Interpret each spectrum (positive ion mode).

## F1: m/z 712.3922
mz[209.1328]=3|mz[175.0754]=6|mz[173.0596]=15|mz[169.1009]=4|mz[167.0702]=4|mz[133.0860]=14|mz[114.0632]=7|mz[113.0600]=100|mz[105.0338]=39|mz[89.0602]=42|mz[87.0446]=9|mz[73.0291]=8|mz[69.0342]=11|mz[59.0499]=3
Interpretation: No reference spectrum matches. Candidate ion formulas, none certain: C36H58NO13+ 0.28. Small ions: 89.0602 C4H9O2+, 87.0446 C4H7O2+, 73.0291 C3H5O2+. Commonly read as 89.0602 (polyethylene glycol unit), though other structures fit. RT = 21.3 min

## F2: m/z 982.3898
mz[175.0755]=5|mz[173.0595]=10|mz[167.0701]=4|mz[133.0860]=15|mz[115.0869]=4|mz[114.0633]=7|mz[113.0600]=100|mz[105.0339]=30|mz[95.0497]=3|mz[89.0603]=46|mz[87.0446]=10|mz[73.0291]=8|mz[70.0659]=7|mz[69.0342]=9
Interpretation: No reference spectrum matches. No formula scored well. Small ions: 89.0603 C4H9O2+, 87.0446 C4H7O2+, 73.0291 C3H5O2+, 70.0659 C4H8N+. Commonly read as 89.0603 (polyethylene glycol unit), though other structures fit. RT = 21.3 min

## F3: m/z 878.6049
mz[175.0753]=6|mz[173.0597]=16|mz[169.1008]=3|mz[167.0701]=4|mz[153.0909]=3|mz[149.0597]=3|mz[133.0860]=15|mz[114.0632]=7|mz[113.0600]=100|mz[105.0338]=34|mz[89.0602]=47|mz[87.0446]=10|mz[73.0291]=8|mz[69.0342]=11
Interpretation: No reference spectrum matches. No formula scored well. Small ions: 89.0602 C4H9O2+, 87.0446 C4H7O2+, 73.0291 C3H5O2+. Commonly read as 89.0602 (polyethylene glycol unit), though other structures fit. RT = 21.3 min

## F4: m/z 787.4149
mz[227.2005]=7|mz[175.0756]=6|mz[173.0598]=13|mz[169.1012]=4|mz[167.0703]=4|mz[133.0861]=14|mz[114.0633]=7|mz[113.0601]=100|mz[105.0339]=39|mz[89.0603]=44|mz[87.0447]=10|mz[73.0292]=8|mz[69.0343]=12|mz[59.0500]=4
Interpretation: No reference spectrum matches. No formula scored well. Small ions: 89.0603 C4H9O2+, 87.0447 C4H7O2+, 73.0292 C3H5O2+. Commonly read as 89.0603 (polyethylene glycol unit), though other structures fit. RT = 21.3 min

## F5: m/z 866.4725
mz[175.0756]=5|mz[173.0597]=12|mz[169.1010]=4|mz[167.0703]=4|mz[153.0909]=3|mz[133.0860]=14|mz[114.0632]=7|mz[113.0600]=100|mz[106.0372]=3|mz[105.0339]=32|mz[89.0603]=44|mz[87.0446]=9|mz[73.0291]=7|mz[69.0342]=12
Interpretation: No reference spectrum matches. No formula scored well. Small ions: 89.0603 C4H9O2+, 87.0446 C4H7O2+, 73.0291 C3H5O2+. Commonly read as 89.0603 (polyethylene glycol unit), though other structures fit. RT = 21.3 min

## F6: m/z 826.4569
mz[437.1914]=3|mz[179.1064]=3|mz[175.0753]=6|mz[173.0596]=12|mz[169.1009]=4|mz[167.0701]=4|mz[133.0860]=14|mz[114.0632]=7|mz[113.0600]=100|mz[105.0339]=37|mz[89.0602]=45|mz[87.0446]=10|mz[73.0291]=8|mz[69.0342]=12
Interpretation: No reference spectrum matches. No formula scored well. Small ions: 89.0602 C4H9O2+, 87.0446 C4H7O2+, 73.0291 C3H5O2+. Commonly read as 89.0602 (polyethylene glycol unit), though other structures fit. RT = 21.3 min

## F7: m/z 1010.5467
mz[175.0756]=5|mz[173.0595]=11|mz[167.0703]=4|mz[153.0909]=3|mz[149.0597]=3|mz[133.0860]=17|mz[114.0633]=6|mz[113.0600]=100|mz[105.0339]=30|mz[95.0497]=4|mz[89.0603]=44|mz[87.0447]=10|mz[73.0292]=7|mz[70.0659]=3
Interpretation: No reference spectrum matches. No formula scored well. Small ions: 89.0603 C4H9O2+, 87.0447 C4H7O2+, 73.0292 C3H5O2+. Commonly read as 89.0603 (polyethylene glycol unit), though other structures fit. RT = 21.3 min

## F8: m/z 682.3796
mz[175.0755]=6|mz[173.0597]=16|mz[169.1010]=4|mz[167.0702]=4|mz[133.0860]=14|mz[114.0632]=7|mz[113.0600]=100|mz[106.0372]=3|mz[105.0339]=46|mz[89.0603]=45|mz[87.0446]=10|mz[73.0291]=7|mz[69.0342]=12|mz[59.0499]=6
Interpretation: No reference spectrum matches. Candidate ion formulas, none certain: C35H56NO12+ 0.30. Small ions: 89.0603 C4H9O2+, 87.0446 C4H7O2+, 73.0291 C3H5O2+, 59.0499 C3H7O+. Commonly read as 89.0603 (polyethylene glycol unit), though other structures fit. RT = 21.3 min

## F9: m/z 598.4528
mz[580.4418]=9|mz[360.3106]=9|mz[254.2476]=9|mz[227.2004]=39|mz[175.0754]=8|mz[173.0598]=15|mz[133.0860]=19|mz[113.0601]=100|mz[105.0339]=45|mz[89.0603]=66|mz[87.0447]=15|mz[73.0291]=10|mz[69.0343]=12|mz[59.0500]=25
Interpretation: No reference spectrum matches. Candidate ion formulas, none certain: C30H64NO10+ 0.72. The first would be C30H63NO10 as [M+H]+. Assuming C30H64NO10+: peaks explained: 580.4418 C30H62NO9+, 360.3106 C20H42NO4+, 254.2476 C16H32NO+, 227.2004 C14H27O2+, 175.0754 C11H11O2+, 113.0601 C6H9O2+, 105.0339 C7H5O+, 89.0603 C4H9O2+, 87.0447 C4H7O2+, 73.0291 C3H5O2+, 69.0343 C4H5O+, 59.0500 C3H7O+. RT = 21.3 min

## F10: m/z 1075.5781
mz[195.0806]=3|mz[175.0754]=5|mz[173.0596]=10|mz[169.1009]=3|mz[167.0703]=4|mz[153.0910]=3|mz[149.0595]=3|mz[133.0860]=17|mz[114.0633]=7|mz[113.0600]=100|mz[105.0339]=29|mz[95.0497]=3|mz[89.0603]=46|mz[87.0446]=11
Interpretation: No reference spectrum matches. No formula scored well. Small ions: 89.0603 C4H9O2+, 87.0446 C4H7O2+. Commonly read as 89.0603 (polyethylene glycol unit), though other structures fit. RT = 21.3 min

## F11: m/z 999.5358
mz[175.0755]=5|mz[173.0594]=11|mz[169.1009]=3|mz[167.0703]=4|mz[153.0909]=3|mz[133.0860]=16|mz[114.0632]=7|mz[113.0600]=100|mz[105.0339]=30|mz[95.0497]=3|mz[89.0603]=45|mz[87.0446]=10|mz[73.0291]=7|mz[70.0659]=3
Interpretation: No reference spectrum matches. No formula scored well. Small ions: 89.0603 C4H9O2+, 87.0446 C4H7O2+, 73.0291 C3H5O2+. Commonly read as 89.0603 (polyethylene glycol unit), though other structures fit. RT = 21.3 min

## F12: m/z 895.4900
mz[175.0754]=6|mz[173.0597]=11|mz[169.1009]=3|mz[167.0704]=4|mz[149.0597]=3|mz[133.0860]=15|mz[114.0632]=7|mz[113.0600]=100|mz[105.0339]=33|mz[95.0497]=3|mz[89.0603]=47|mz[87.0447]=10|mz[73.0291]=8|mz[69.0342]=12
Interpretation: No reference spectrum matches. No formula scored well. Small ions: 89.0603 C4H9O2+, 87.0447 C4H7O2+, 73.0291 C3H5O2+. Commonly read as 89.0603 (polyethylene glycol unit), though other structures fit. RT = 21.3 min

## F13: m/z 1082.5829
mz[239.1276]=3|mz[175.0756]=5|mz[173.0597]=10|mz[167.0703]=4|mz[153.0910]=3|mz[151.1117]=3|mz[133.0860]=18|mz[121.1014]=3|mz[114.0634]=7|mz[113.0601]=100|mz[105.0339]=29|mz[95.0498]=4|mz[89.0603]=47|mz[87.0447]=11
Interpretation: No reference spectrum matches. No formula scored well. Small ions: 89.0603 C4H9O2+, 87.0447 C4H7O2+. Commonly read as 89.0603 (polyethylene glycol unit), though other structures fit. RT = 21.3 min

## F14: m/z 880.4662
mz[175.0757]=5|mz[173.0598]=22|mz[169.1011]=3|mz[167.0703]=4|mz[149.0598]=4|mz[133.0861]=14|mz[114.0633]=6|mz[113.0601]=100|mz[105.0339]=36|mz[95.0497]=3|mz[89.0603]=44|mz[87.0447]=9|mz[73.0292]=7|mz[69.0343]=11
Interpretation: Tentative composition C45H70NO16+. (p = 0.84). RT = 21.3 min.
Fragment ions: 69.0343: C4H5O+; 73.0292: C3H5O2+; 87.0447: C4H7O2+; 89.0603: C4H9O2+; 105.0339: C7H5O+; 113.0601: C6H9O2+; 175.0757: C11H11O2+

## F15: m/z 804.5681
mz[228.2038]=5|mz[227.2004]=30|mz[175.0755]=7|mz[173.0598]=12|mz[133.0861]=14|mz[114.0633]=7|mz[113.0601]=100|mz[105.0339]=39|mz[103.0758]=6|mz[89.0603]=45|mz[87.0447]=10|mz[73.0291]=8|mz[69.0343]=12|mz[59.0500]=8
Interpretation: Tentative composition C39H82NO15+. (p = 0.55). RT = 21.4 min.
Structure candidates for C39H78O15 [M+NH4]+, most likely first: CCCCCCCCCCCC(=O)OCCOCCOCCOCCOCCOCCOCCOCCOCCOCCOCCOCCOCCOC, p=0.27; other, p=0.73
Fragment ions: 59.0500: C3H7O+; 69.0343: C4H5O+; 73.0291: C3H5O2+; 87.0447: C4H7O2+; 89.0603: C4H9O2+; 103.0758: C5H11O2+; 105.0339: C7H5O+; 113.0601: C6H9O2+; 175.0755: C11H11O2+; 227.2004: C14H27O2+

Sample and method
Source: Theonella swinhoei
Instrument: Q Exactive
Study design: Extracts of whole Theonella swinhoei (yellow chemotype) sponge were compared with two Entotheonella-enriched cell fractions obtained by differential centrifugation. The aim is to link the sponge's polyketides and modified peptides to the Entotheonella symbiont.
Strain: yellow chemotype
Title: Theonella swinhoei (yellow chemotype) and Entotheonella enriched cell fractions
